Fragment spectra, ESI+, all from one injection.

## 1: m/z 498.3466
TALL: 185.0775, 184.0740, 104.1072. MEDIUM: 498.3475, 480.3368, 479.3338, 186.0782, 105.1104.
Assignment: Ion formula C24H51NO7P+; adduct and structure open. Likely class: Glycerophospholipids. The selected precursor is its M+2 isotope peak. tR 450 s.

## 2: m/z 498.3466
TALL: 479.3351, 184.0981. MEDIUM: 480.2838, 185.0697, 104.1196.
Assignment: Tentative composition C24H51NO7P+. The selected precursor is its M+2 isotope peak. tR 450 s.

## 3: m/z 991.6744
TALL: 599.4985 [C34H67N2O6+], 496.4277. MEDIUM: 600.4187 [C29H64NO7P2+], 510.4470, 497.2134, 478.4749.
Assignment: Ion formula C48H101N2O14P2+; adduct and structure open. This scan alone may not settle the call. tR 450 s.

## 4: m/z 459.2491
TALL: 459.2496 [precursor]. MEDIUM: 313.2747 [C19H37O3+], 146.9822 [C2H5NaO4P+]. SHORT: 415.2227 [C19H37NaO6P+ (loss of C2H4O)].
Assignment: Tentatively C=COP(=O)(O)OCC(O)COC(=O)CCCCCCCCCCCCCCC or a related isomer (C21H41O7P, [M+Na]+). Likely class: Glycerophospholipids. tR 452 s.
Possible structures for C21H41O7P [M+Na]+ (probability): C=COP(=O)(O)OCC(O)COC(=O)CCCCCCCCCCCCCCC, p=25%; CCCCCCCCCCCCCCCC(=O)OCC(O)COP1(=O)OCCO1 (in silico), p=10%; other, p=65%

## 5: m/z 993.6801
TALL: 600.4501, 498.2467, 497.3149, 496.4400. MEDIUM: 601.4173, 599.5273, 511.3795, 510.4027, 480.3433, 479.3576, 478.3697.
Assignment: Tentative composition C48H101N2O14P2+. The selected precursor is its M+2 isotope peak. tR 453 s.

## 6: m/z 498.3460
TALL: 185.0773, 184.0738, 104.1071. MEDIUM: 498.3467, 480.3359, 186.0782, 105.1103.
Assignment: Tentative composition C24H51NO7P+. The selected precursor is its M+2 isotope peak. tR 459 s.

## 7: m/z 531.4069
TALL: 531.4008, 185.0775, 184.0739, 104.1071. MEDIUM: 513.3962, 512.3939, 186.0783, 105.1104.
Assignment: Neutral losses: H2O to 513.3962. Low-mass fragments fit 104.1071 C5H14NO+. Possible markers: 104.1071 (choline). Formula: undetermined. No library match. tR 462 s.

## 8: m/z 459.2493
TALL: 459.2497 [precursor], 146.9822 [C2H5NaO4P+]. MEDIUM: 313.2747 [C19H37O3+]. SHORT: 441.3746, 415.2232 [C19H37NaO6P+ (loss of C2H4O)], 403.2024.
Assignment: Tentatively C=COP(=O)(O)OCC(O)COC(=O)CCCCCCCCCCCCCCC or a related isomer (C21H41O7P, [M+Na]+). Likely class: Glycerophospholipids. tR 462 s.
Possible structures for C21H41O7P [M+Na]+ (probability): C=COP(=O)(O)OCC(O)COC(=O)CCCCCCCCCCCCCCC, p=25%; CCCCCCCCCCCCCCCC(=O)OCC(O)COP1(=O)OCCO1 (in silico), p=10%; other, p=65%

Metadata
Species: Homo sapiens
MS platform: LTQ Velos ETD
Clinical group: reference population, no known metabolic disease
Method: LC-MS/MS lipidomics positive mode
Material: blood plasma
Dataset: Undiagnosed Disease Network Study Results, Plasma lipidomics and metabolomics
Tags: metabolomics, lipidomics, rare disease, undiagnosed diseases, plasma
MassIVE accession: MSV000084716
